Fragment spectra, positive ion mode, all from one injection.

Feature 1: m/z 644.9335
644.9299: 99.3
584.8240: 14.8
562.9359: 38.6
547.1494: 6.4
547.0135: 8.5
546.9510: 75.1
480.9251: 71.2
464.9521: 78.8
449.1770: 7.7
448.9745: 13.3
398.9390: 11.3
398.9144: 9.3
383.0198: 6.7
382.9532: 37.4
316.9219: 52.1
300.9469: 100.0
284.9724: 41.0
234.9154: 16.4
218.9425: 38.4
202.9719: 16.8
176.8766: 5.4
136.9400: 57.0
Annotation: Likely inorganic or metal-containing ion. Observed at 0.4 min.

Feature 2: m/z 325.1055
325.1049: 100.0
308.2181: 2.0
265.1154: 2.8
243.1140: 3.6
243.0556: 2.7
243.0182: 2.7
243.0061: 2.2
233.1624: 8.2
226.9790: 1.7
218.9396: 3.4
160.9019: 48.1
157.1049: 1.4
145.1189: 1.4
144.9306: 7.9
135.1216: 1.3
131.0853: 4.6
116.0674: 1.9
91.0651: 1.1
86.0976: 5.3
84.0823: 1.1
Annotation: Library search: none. No confident formula. Low-mass fragments fit 131.0853 C10H11+, 86.0976 C5H12N+. Observed at 0.5 min.

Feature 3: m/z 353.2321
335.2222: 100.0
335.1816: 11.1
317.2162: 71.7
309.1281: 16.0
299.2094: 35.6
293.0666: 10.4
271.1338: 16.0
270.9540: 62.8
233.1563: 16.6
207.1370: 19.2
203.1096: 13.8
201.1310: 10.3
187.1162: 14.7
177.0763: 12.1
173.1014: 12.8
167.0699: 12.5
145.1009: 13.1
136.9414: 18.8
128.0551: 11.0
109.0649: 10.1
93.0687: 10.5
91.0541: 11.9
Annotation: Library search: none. No confident formula. Precursor loses H2O to 335.2222. Low-mass fragments fit 145.1009 C11H13+, 91.0541 C7H7+. Observed at 0.5 min.

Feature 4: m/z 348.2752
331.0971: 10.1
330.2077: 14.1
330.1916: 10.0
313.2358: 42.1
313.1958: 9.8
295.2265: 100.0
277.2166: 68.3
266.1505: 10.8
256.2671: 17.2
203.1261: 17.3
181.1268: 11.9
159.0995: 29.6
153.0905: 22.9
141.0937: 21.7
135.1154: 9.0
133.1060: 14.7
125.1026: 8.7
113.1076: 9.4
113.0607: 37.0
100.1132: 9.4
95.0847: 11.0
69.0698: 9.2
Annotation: Tentative composition C18H38NO5+. Observed at 0.5 min.
Peak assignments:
  69.0698 C5H9+
  95.0847 C7H11+
  100.1132 C6H14N+
  113.0607 C6H9O2+
  153.0905 C9H13O2+
  277.2166 C18H29O2+ (loss of H9NO3)
  295.2265 C18H31O3+ (loss of 2 H2O + NH3)

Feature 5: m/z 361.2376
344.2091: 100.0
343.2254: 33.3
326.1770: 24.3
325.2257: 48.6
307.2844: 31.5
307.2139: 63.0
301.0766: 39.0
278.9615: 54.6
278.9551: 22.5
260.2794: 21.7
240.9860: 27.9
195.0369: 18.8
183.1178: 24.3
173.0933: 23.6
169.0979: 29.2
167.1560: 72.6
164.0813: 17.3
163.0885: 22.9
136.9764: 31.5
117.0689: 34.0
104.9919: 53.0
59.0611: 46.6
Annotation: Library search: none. No confident formula. Low-mass fragments fit 59.0611 C2H7N2+. Observed at 0.5 min.

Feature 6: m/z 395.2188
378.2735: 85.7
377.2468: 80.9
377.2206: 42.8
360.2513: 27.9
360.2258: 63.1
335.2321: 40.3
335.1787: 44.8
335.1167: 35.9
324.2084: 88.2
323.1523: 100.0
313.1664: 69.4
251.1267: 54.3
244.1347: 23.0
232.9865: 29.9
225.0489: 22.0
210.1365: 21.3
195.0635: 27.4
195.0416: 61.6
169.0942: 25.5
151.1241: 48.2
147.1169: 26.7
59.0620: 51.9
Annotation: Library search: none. No confident formula. Low-mass fragments fit 151.1241 C9H15N2+, 147.1169 C11H15+. Observed at 0.5 min.

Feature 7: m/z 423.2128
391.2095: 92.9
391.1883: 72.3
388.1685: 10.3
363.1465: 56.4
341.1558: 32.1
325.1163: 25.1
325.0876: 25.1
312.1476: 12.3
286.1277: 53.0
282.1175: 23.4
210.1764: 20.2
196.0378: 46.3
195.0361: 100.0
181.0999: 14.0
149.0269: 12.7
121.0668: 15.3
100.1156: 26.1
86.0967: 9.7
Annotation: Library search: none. No confident formula. Precursor loses CH4O to 391.1883. Low-mass fragments fit 86.0967 C5H12N+. Observed at 0.5 min.

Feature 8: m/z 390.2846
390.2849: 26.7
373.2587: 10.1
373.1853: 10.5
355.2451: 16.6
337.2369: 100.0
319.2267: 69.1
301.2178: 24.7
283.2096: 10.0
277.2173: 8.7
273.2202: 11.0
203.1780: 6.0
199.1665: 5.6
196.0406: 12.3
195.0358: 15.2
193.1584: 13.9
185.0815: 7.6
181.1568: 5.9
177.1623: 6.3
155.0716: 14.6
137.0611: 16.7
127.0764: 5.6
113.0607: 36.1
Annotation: Tentative composition C20H40NO6+. Observed at 0.6 min.
Peak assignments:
  113.0607 C6H9O2+
  127.0764 C7H11O2+
  155.0716 C8H11O3+
  185.0815 C9H13O4+
  193.1584 C13H21O+
  273.2202 C19H29O+
  277.2173 C18H29O2+
  301.2178 C20H29O2+ (loss of H11NO4)
  319.2267 C20H31O3+ (loss of H9NO3)
  337.2369 C20H33O4+ (loss of 2 H2O + NH3)
  373.2587 C20H37O6+ (loss of NH3)
  390.2849 C20H40NO6+ precursor

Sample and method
Organism or sample type: Homo sapiens
Strain: Huh-7
Method: positive mode QTOF
Material: cultured liver cells
Study: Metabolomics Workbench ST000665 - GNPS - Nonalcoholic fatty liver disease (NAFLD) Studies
Tags: Metabolomics Workbench, ST000665, MS analysis
